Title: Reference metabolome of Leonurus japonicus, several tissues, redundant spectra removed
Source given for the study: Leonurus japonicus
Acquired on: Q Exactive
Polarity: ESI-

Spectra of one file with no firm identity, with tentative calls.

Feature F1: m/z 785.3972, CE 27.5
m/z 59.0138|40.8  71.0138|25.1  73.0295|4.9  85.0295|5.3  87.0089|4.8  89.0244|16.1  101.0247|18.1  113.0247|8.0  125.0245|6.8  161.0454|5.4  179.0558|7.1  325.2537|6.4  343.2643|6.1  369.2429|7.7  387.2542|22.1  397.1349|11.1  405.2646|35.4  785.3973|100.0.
By mass alone: 113.0247 C5H5O3-, 101.0247 C4H5O3-, 89.0244 C3H5O3-, 71.0138 C3H3O2-, 59.0138 C2H3O2-. Often a marker: 113.0247 (hexuronic acid or hexose fragment), 89.0244 (lactate); isomers are possible.

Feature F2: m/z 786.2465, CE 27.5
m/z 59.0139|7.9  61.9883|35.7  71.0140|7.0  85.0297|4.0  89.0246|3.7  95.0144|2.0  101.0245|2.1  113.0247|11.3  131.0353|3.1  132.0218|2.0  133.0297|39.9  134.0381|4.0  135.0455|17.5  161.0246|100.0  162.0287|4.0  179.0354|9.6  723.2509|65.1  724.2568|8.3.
Fragment formulas: 179.0354 C9H7O4-, 161.0246 C9H5O3-, 135.0455 C8H7O2-, 133.0297 C8H5O2-, 113.0247 C5H5O3-, 59.0139 C2H3O2-. Ion formula probably C34H44NO20-.

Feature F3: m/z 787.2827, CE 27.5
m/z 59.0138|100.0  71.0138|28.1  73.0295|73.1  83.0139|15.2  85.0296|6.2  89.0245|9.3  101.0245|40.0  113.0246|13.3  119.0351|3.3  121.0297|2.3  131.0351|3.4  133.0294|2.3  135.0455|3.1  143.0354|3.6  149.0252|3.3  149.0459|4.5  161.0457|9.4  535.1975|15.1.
Assigned ions: 101.0245 C4H5O3-, 73.0295 C3H5O2-, 71.0138 C3H3O2-, 59.0138 C2H3O2-. Ion formula probably C39H47O17-.
